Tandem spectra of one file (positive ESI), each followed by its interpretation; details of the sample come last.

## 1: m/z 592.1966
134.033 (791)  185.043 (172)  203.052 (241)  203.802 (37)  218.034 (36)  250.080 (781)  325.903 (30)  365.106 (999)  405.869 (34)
Candidate ion formulas, none certain: C27H34N3O10S+ (88% of fragment height). Retention time: 37 s.

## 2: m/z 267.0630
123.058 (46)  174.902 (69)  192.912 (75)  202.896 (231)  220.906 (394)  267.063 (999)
Ion formula C14H12NaO4+; adduct and structure open. Another ion of the same compound would help confirm this. Retention time: 259 s.

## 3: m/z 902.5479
81.070 (105)(C6H9+)  85.029 (221)(C4H5O2+)  95.086 (223)(C7H11+)  97.029 (464)(C5H5O2+)  107.086 (102)(C8H11+)  109.102 (175)(C8H13+)  115.039 (309)(C5H7O3+)  121.101 (112)(C9H13+)  123.117 (111)(C9H15+)  127.039 (118)(C6H7O3+)  135.117 (144)(C10H15+)  145.050 (140)(C6H9O4+)  149.133 (239)(C11H17+)  175.148 (140)(C13H19+)  189.164 (105)(C14H21+)  191.180 (143)(C14H23+)  201.164 (102)(C15H21+)  203.179 (133)(C15H23+)  205.158 (139)(C14H21O+)  205.195 (218)(C15H25+)  215.180 (114)(C16H23+)  229.071 (86)(C10H13O6+)  231.210 (94)(C17H27+)  233.190 (226)(C16H25O+)  249.185 (552)(C16H25O2+)  295.103 (93)(C11H19O9+)  423.362 (308)(C30H47O+)  441.373 (999)(C30H49O2+)
Best ion formula, uncertain: C46H80NO16+. Retention time: 307 s.

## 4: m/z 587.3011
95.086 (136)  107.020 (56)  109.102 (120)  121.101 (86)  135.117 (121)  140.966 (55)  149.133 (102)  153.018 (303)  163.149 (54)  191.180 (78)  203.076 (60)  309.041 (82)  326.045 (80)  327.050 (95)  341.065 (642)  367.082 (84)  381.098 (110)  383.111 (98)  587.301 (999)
Small ions: 163.149 C12H19+, 149.133 C11H17+, 135.117 C10H15+, 121.101 C9H13+, 109.102 C8H13+, 95.086 C7H11+. Retention time: 373 s.

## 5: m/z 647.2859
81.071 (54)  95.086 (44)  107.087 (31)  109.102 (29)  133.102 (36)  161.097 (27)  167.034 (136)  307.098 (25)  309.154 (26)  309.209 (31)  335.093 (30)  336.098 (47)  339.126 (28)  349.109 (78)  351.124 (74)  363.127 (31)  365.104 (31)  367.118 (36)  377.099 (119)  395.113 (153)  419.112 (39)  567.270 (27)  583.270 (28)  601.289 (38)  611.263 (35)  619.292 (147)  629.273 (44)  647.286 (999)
Precursor loses CO to 619.292, CH2O2 + H2O to 583.270. Small ions: 133.102 C10H13+, 109.102 C8H13+, 107.087 C8H11+, 95.086 C7H11+, 81.071 C6H9+. Retention time: 460 s.

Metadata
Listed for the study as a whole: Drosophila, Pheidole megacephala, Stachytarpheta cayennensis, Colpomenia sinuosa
MS platform: Q Exactive
Extract: methanol-water (7:3)
Latitude and longitude as deposited: 21.62 N, 158.01 W
Method: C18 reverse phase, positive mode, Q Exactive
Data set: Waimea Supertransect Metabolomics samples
